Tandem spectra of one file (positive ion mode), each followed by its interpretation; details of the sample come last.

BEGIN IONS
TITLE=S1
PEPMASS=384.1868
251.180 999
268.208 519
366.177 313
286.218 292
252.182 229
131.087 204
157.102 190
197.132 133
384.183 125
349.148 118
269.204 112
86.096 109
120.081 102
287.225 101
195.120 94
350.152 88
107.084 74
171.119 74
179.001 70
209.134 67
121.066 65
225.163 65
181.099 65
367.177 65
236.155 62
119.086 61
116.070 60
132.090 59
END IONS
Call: Best ion formula, uncertain: C19H30NO5S+. Eluted at 196 s.

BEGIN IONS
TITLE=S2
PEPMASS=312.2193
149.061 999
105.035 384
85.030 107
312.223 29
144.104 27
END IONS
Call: Best ion formula, uncertain: C17H30NO4+. Eluted at 200 s.
Assigned peaks: m/z 149.061 C9H9O2+ | m/z 105.035 C7H5O+ | m/z 85.030 C4H5O2+

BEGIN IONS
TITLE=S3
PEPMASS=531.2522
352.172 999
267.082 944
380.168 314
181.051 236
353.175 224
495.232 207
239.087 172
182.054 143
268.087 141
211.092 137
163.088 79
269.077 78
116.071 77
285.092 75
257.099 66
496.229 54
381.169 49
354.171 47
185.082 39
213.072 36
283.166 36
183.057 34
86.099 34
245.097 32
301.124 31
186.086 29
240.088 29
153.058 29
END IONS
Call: Neutral losses: 2 H2O to 495.232. Low-mass fragments fit 116.071 C5H10NO2+. Eluted at 224 s.

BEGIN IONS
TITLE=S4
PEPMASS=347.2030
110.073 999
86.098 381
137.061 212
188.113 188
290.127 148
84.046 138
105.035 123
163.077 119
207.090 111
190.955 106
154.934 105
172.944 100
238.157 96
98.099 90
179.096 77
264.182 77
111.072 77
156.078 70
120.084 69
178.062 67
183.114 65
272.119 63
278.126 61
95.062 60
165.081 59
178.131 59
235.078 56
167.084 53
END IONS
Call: Low-mass fragments fit 86.098 C5H12N+, 84.046 C4H6NO+. Eluted at 206 s.

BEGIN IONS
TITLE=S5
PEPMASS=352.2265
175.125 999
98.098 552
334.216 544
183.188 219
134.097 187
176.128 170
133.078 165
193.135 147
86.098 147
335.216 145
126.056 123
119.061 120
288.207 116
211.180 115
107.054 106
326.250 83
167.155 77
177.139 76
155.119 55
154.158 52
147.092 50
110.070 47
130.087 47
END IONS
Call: C18H30N3O4+; most likely C18H29N3O4 as [M+H]+. No structure assigned. Class: Carboxylic acids and derivatives. This scan alone may not settle the call. Eluted at 216 s.
Assigned peaks: m/z 334.216 C18H28N3O3+ | m/z 288.207 C17H26N3O+ | m/z 211.180 C12H23N2O+ | m/z 193.135 C11H17N2O+ | m/z 183.188 C11H23N2+ | m/z 177.139 C11H17N2+ | m/z 175.125 C11H15N2+ | m/z 167.155 C10H19N2+ | m/z 155.119 C8H15N2O+ | m/z 147.092 C9H11N2+ | m/z 134.097 C9H12N+ | m/z 133.078 C8H9N2+ | m/z 130.087 C6H12NO2+ | m/z 126.056 C6H8NO2+ | m/z 119.061 C7H7N2+ | m/z 98.098 C6H12N+ | m/z 86.098 C5H12N+

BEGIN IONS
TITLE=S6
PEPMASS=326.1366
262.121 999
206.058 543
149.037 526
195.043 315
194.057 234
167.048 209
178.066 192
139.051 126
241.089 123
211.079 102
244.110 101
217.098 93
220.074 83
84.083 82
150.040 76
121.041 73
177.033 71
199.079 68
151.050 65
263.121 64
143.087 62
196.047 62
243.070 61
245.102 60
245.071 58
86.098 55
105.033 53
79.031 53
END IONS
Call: Neutral losses: CH2O2 + H2O to 262.121. Low-mass fragments fit 143.087 C11H11+, 86.098 C5H12N+. Eluted at 210 s.

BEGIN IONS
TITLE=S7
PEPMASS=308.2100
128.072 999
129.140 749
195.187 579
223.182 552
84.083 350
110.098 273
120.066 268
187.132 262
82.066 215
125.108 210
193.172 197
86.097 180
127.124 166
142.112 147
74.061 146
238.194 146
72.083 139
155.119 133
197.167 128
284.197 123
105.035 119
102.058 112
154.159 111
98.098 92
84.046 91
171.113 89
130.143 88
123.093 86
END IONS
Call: Low-mass fragments fit 154.159 C10H20N+, 129.140 C7H17N2+, 127.124 C7H15N2+, 125.108 C7H13N2+, 123.093 C7H11N2+, 110.098 C7H12N+, 98.098 C6H12N+, 86.097 C5H12N+, 84.046 C4H6NO+, 82.066 C5H8N+, 74.061 C3H8NO+. Candidate ion formulas, none certain: C15H26N5O2+ 0.16. Eluted at 204 s.

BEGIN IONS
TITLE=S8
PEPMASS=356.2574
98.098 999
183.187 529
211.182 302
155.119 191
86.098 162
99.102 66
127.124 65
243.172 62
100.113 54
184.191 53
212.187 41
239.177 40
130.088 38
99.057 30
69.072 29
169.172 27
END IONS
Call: Best ion formula, uncertain: C18H34N3O4+. Eluted at 217 s.
Assigned peaks: m/z 243.172 C12H23N2O3+ | m/z 239.177 C13H23N2O2+ | m/z 211.182 C12H23N2O+ | m/z 183.187 C11H23N2+ | m/z 155.119 C8H15N2O+ | m/z 127.124 C7H15N2+ | m/z 100.113 C6H14N+ | m/z 98.098 C6H12N+ | m/z 86.098 C5H12N+

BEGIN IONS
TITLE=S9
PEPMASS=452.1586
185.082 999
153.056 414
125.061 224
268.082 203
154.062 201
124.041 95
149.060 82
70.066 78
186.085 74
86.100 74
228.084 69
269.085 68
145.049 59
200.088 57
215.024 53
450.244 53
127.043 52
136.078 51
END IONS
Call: C21H26NO10+; most likely C21H25NO10 as [M+H]+. No structure assigned. Eluted at 208 s.
Assigned peaks: m/z 268.082 C12H14NO6+ | m/z 185.082 C9H13O4+ | m/z 153.056 C8H9O3+ | m/z 149.060 C9H9O2+ | m/z 145.049 C6H9O4+ | m/z 136.078 C8H10NO+ | m/z 125.061 C7H9O2+ | m/z 124.041 C6H6NO2+ | m/z 70.066 C4H8N+
Chance of each structure for C21H25NO10 [M+H]+: 22% COc1cc(OC2OC(COC(=O)c3cccnc3)C(O)C(O)C2O)cc(OC)c1OC (in silico) | 78% none of these

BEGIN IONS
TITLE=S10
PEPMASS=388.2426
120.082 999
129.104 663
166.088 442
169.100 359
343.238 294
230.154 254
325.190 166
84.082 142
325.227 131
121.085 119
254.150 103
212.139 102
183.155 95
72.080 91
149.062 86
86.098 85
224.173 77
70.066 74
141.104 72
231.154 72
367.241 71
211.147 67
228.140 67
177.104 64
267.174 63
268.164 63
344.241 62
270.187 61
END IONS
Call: Low-mass fragments fit 141.104 C7H13N2O+, 129.104 C6H13N2O+, 120.082 C8H10N+, 84.082 C5H10N+, 72.080 C4H10N+, 70.066 C4H8N+. Eluted at 209 s.

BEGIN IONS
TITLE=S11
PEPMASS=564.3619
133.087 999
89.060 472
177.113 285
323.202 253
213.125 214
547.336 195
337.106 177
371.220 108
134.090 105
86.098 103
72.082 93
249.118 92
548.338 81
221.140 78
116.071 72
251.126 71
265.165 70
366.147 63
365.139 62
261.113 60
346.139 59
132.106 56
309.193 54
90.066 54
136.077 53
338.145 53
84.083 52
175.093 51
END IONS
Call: [M+NH4]+ of C24H50O13, probably dodecaethylene glycol, OCCOCCOCCOCCOCCOCCOCCOCCOCCOCCOCCOCCO. Class: Organooxygen compounds. Eluted at 199 s.
Assigned peaks: m/z 547.336 C24H51O13+ | m/z 309.193 C14H29O7+ (*CCOCCOCCOCCOCCOCCOCCO) | m/z 265.165 C12H25O6+ (*CCOCCOCCOCCOCCOCCO) | m/z 261.113 C15H17O4+ | m/z 221.140 C10H21O5+ (*CCOCCOCCOCCOCCO) | m/z 177.113 C8H17O4+ (*CCOCCOCCOCCO) | m/z 133.087 C6H13O3+ (*CCOCCOCCO) | m/z 89.060 C4H9O2+ (*CCOCCO)
Chance of each structure for C24H50O13 [M+NH4]+: 78% dodecaethylene glycol, OCCOCCOCCOCCOCCOCCOCCOCCOCCOCCOCCOCCO | 11% COC(COCCOCCOCCOCCOCCOCCOCCOCCOCCOCCO)OC | 4% OCCOCCOCCOCCOCCOCCCCOCCOCCOCCOCCOCCOO | 7% none of these

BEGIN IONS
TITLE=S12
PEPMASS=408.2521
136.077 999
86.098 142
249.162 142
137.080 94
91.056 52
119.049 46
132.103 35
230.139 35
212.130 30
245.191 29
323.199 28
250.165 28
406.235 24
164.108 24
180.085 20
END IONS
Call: [M+H]+ of C21H33N3O5; a weak lead is Tyr-Leu-Ile, CCC(C)C(NC(=O)C(CC(C)C)NC(=O)C(N)Cc1ccc(O)cc1)C(=O)O or something close to it. Eluted at 207 s.
Assigned peaks: m/z 249.162 C14H21N2O2+ | m/z 136.077 C8H10NO+ | m/z 119.049 C8H7O+ | m/z 91.056 C7H7+ | m/z 86.098 C5H12N+
Chance of each structure for C21H33N3O5 [M+H]+: 4% Tyr-Leu-Leu, CC(C)CC(NC(=O)C(CC(C)C)NC(=O)C(N)Cc1ccc(O)cc1)C(=O)O | 4% Tyr-Leu-Ile, CCC(C)C(NC(=O)C(CC(C)C)NC(=O)C(N)Cc1ccc(O)cc1)C(=O)O | 3% Neurotensin 11-13, CCC(C)C(NC(=O)C(N)Cc1ccc(O)cc1)C(=O)NC(CC(C)C)C(=O)O | 3% Leu-Tyr-Ile, CCC(C)C(NC(=O)C(Cc1ccc(O)cc1)NC(=O)C(N)CC(C)C)C(=O)O | 86% none of these

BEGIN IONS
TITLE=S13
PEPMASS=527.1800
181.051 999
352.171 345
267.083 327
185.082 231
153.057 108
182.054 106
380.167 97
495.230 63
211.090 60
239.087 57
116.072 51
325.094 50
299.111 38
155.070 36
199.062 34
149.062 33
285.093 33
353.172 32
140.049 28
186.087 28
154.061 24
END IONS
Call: C24H31O13+; most likely C24H30O13 as [M+H]+. No structure assigned. Eluted at 225 s.
Assigned peaks: m/z 325.094 C15H17O8+ | m/z 267.083 C20H11O+ | m/z 239.087 C19H11+ | m/z 185.082 C9H13O4+ | m/z 181.051 C9H9O4+ | m/z 153.057 C8H9O3+
Chance of each structure for C24H30O13 [M+H]+: 23% COc1cc(C(=O)OCC2OC(Oc3cc(OC)c(OC)c(OC)c3)C(O)C(O)C2O)cc(OC)c1O | 3% COc1cc(OC)c(OC2OC(COC(=O)c3cc(OC)c(O)c(OC)c3)C(O)C(O)C2O)c(OC)c1 (in silico) | 74% none of these

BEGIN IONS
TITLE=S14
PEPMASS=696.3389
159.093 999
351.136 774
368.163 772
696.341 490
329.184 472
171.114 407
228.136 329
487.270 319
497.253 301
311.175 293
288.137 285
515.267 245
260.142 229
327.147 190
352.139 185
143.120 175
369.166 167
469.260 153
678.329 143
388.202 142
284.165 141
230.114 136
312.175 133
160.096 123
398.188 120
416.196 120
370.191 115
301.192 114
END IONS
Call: [M+H]+ of C34H45N7O9; a weak lead is CC(NC(=O)C(N)C(C)C)C(=O)NCC(=O)NC(C(=O)NC(Cc1c[nH]c2ccccc12)C(=O)NC(Cc1ccc(O)cc1)C(=O)O)C(C)O or something close to it. Class: Polypeptides. Eluted at 198 s.
Assigned peaks: m/z 696.341 C34H46N7O9+ (precursor) | m/z 678.329 C34H44N7O8+ | m/z 301.192 C18H25N2O2+ | m/z 288.137 C15H18N3O3+ | m/z 260.142 C14H18N3O2+ | m/z 228.136 C10H18N3O3+ | m/z 171.114 C8H15N2O2+ | m/z 159.093 C10H11N2+ | m/z 143.120 C7H15N2O+
Chance of each structure for C34H45N7O9 [M+H]+: 41% CC(NC(=O)C(N)C(C)C)C(=O)NCC(=O)NC(C(=O)NC(Cc1c[nH]c2ccccc12)C(=O)NC(Cc1ccc(O)cc1)C(=O)O)C(C)O | 59% none of these

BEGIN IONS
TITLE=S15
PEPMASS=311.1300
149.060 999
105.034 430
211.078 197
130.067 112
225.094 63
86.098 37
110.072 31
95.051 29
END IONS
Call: Best ion formula, uncertain: C19H19O4+. Eluted at 219 s.
Assigned peaks: m/z 225.094 C15H13O2+ | m/z 211.078 C14H11O2+ | m/z 149.060 C9H9O2+ | m/z 105.034 C7H5O+

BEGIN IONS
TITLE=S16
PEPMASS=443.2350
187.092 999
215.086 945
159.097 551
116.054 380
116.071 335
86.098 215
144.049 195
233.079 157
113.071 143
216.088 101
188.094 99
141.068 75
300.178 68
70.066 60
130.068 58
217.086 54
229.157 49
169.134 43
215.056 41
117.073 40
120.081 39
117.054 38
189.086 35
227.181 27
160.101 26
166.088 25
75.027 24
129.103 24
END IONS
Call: Low-mass fragments fit 116.071 C5H10NO2+, 113.071 C5H9N2O+, 70.066 C4H8N+. Eluted at 201 s.

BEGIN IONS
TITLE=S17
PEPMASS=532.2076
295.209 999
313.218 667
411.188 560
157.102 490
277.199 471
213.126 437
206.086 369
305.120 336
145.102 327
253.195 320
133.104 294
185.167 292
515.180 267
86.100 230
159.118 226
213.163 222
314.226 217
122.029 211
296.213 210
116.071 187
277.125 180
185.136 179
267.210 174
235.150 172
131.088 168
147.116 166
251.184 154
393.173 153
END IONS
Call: Neutral losses: NH3 to 515.180. Low-mass fragments fit 159.118 C12H15+, 157.102 C12H13+, 145.102 C11H13+, 116.071 C5H10NO2+. Eluted at 198 s.

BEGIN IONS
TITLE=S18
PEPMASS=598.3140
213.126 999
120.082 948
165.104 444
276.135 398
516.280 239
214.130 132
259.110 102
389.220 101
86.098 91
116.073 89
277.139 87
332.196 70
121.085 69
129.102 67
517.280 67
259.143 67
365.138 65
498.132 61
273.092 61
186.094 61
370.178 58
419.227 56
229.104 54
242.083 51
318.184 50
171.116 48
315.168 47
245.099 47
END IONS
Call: Low-mass fragments fit 120.082 C8H10N+, 86.098 C5H12N+. Eluted at 209 s.

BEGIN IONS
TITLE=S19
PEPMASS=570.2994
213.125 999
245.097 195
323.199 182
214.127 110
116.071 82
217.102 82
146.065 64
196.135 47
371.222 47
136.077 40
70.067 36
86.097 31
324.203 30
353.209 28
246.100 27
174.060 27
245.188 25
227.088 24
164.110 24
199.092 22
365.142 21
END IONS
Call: C26H44N5O7S+; most likely C26H43N5O7S as [M+H]+. No structure assigned. Class: Polypeptides. Eluted at 201 s.
Assigned peaks: m/z 213.125 C10H17N2O3+ | m/z 196.135 C11H18NO2+ | m/z 146.065 C6H12NOS+ | m/z 136.077 C8H10NO+ | m/z 116.071 C5H10NO2+

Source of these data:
Species: Homo sapiens
Instrument: maXis
Preparation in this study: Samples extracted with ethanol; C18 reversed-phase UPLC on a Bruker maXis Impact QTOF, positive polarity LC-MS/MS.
Material: feces
Clinical group: healthy late preterm infant
Method: C18 RP-UPLC maXis Impact positive mode
Tags: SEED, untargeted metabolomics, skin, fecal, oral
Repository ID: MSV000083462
